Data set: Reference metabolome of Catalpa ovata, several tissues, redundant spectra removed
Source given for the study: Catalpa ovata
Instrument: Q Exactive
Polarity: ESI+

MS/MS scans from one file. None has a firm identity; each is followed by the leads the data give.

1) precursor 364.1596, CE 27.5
dominant: [149.060 [C9H9O2+], 167.070 [C9H11O3+ loss of C6H15NO6]]
intermediate: [121.065 [C8H9O+]]
minor: [79.055 [C6H7+], 91.055 [C7H7+], 93.070 [C7H9+], 107.049 [C7H7O+]]
Annotation: Likely aucubin, OCC1=CC(O)C2C=COC(OC3OC(CO)C(O)C(O)C3O)C12 or a close isomer (C15H22O9, [M+NH4]+). Class: Prenol lipids. (p = 0.71).
Structure candidates for C15H22O9 [M+NH4]+, most likely first: 0.71 aucubin, OCC1=CC(O)C2C=COC(OC3OC(CO)C(O)C(O)C3O)C12; 0.04 CC12OC1CC1(O)C=COC(OC3OC(CO)C(O)C(O)C3O)C12; 0.03 OCC1=CC(O)C2C=COC(OC3C(O)OC(CO)C(O)C3O)C12; 0.22 none of these

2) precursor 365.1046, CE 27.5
dominant: [203.053 [C6H12NaO6+ loss of C6H10O5]]
intermediate: [69.888, 69.892, 143.018 [C2H7O7+], 173.029 [C3H9O8+ loss of C9H13NaO3], 185.042 [C6H10NaO5+ loss of C6H12O6], 245.052]
minor: [102.033, 119.019, 137.018, 145.034, 155.018, 161.028, 179.028, 185.027, 193.234, 211.161, 219.794, 223.914, 263.058, 275.058]
Annotation: C12H22NaO11+; most likely C12H22O11 as [M+Na]+. No structure assigned. (p = 0.84)

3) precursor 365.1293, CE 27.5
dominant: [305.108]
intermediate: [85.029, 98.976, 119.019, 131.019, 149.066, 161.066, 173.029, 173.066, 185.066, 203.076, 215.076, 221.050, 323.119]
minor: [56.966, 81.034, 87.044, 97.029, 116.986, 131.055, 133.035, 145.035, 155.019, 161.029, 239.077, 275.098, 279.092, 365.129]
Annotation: Losses from the precursor: C2H2O to 323.119, C2H4O2 to 305.108, C6H10O5 to 203.076, C6H12O6 to 185.066. Low-mass fragments fit 97.029 C5H5O2+, 87.044 C4H7O2+, 85.029 C4H5O2+, 81.034 C5H5O+. Formula: undetermined. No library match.
